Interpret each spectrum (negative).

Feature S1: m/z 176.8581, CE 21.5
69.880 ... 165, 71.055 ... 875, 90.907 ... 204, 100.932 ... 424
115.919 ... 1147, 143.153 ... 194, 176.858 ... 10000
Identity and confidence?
Likely inorganic or metal-containing ion. This scan alone may not settle the call. Estimated probability 0.78. RT 1786 s.

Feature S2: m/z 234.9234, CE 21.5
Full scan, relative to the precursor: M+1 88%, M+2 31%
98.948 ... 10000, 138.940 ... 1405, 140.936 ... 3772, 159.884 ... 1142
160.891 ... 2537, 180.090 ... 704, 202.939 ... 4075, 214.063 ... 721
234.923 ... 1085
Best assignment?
Likely inorganic or metal-containing ion. Estimated probability 0.80. RT 1786 s.

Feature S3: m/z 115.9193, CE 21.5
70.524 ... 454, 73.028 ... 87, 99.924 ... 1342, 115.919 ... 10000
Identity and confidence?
Likely inorganic or metal-containing ion. This scan alone may not settle the call. Estimated probability 0.78. RT 1787 s.

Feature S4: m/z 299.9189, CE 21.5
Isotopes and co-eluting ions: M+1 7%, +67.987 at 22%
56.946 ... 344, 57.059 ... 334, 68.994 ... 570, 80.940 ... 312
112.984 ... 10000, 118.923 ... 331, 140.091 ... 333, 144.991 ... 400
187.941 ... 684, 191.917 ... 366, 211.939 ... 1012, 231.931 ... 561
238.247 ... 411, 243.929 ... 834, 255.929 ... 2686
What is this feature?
Likely inorganic or metal-containing ion. Estimated probability 0.80. RT 1787 s.

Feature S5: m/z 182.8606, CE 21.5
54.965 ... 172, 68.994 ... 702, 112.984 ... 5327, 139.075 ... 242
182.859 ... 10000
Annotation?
Likely inorganic or metal-containing ion. Estimated probability 0.80. The spectrum may be mixed. RT 1788 s.

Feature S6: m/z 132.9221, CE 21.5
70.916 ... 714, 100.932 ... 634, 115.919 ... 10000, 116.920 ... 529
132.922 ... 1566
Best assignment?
Likely inorganic or metal-containing ion. This scan alone may not settle the call. Estimated probability 0.77. RT 1789 s.

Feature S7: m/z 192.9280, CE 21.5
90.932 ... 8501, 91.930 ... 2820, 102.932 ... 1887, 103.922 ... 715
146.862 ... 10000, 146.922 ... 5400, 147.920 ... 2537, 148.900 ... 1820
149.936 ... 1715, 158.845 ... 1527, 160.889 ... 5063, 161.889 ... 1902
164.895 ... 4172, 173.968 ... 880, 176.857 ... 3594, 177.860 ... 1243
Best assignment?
Likely inorganic or metal-containing ion. Estimated probability 0.80. The spectrum may be mixed. RT 1789 s.

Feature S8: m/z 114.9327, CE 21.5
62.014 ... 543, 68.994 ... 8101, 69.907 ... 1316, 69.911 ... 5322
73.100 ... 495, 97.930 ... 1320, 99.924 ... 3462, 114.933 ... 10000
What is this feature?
Likely inorganic or metal-containing ion. Estimated probability 0.80. The spectrum may be mixed. RT 1789 s.

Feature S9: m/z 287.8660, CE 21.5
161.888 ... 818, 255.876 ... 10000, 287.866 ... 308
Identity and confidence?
Likely inorganic or metal-containing ion. This scan alone may not settle the call. Estimated probability 0.78. RT 1790 s.

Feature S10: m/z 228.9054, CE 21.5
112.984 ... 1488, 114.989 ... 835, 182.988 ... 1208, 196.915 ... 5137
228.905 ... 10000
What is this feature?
Likely inorganic or metal-containing ion. Estimated probability 0.80. RT 1790 s.

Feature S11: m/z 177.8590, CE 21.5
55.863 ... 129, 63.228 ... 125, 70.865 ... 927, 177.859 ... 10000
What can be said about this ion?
Likely inorganic or metal-containing ion. This scan alone may not settle the call. Estimated probability 0.78. RT 1790 s.

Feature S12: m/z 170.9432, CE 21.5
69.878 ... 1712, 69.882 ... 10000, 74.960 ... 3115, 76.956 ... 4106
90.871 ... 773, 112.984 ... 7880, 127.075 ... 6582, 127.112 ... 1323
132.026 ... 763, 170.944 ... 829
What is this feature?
Likely inorganic or metal-containing ion. Estimated probability 0.80. The spectrum may be mixed. RT 1791 s.

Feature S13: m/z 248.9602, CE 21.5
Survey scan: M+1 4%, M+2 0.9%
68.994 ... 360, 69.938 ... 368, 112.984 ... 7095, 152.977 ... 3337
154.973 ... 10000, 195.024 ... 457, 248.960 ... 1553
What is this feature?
Likely inorganic or metal-containing ion. Estimated probability 0.80. RT 1791 s.

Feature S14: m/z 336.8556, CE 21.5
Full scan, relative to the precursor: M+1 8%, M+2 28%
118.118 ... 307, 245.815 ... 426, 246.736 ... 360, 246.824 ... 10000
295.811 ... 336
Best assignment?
Likely inorganic or metal-containing ion. Estimated probability 0.65. RT 1792 s.

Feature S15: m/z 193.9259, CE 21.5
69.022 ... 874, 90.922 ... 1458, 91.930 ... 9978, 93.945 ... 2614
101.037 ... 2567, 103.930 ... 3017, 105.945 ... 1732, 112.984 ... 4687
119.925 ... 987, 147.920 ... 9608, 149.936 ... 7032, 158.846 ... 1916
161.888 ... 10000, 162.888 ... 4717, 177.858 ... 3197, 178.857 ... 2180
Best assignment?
Likely inorganic or metal-containing ion. Estimated probability 0.80. The spectrum may be mixed. RT 1793 s.

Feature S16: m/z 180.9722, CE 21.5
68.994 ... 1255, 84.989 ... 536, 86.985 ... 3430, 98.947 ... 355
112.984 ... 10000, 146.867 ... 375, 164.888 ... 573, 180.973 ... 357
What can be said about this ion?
Likely inorganic or metal-containing ion. Estimated probability 0.80. The spectrum may be mixed. RT 1793 s.

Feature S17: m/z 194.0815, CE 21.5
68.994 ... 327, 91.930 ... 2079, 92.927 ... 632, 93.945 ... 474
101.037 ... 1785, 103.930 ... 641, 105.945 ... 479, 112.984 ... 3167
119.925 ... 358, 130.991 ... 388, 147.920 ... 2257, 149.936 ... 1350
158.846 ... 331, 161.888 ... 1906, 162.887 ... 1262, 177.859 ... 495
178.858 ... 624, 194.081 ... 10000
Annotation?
Likely inorganic or metal-containing ion. This scan alone may not settle the call. Estimated probability 0.78. The spectrum may be mixed. RT 1793 s.

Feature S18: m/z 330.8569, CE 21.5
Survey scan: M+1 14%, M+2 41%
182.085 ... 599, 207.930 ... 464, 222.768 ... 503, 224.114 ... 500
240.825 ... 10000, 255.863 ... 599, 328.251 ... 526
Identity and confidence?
Likely inorganic or metal-containing ion. Estimated probability 0.65. RT 1793 s.

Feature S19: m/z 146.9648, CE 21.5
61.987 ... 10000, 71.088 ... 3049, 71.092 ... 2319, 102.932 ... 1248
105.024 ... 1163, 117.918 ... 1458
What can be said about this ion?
Likely inorganic or metal-containing ion. Estimated probability 0.80. RT 1794 s.

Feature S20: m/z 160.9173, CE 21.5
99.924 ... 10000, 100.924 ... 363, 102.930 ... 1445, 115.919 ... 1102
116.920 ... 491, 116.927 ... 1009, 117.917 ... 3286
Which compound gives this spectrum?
Likely inorganic or metal-containing ion. Estimated probability 0.80. The spectrum may be mixed. RT 1795 s.

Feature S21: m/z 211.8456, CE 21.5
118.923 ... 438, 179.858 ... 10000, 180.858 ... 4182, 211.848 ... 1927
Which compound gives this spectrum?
Likely inorganic or metal-containing ion. Estimated probability 0.80. The spectrum may be mixed. RT 1795 s.

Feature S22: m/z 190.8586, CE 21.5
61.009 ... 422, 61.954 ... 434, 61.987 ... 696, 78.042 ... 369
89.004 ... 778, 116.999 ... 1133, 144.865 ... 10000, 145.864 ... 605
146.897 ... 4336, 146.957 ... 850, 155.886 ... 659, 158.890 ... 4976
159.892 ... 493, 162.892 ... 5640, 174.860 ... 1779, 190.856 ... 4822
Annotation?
Likely inorganic or metal-containing ion. Estimated probability 0.80. The spectrum may be mixed. RT 1795 s.

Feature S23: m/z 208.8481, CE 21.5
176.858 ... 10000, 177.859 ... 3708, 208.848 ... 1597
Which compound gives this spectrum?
Likely inorganic or metal-containing ion. Estimated probability 0.80. RT 1795 s.

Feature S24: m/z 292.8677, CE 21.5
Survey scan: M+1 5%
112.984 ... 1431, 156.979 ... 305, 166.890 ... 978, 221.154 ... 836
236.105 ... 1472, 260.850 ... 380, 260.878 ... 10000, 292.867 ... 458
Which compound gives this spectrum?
Likely inorganic or metal-containing ion. Estimated probability 0.80. RT 1796 s.

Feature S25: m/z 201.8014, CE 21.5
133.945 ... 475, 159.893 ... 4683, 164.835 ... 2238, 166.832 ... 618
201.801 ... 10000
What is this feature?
Likely inorganic or metal-containing ion. Estimated probability 0.80. RT 1796 s.

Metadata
Organism: Solanum lycopersicum
MS platform: Thermo Q Exactive Plus Orbitrap
Material: roots
Treatment: hypoxia (48 h waterlogging)
Extract: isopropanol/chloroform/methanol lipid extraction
Strain: Moneymaker
Method: C30 reversed phase, negative mode
Run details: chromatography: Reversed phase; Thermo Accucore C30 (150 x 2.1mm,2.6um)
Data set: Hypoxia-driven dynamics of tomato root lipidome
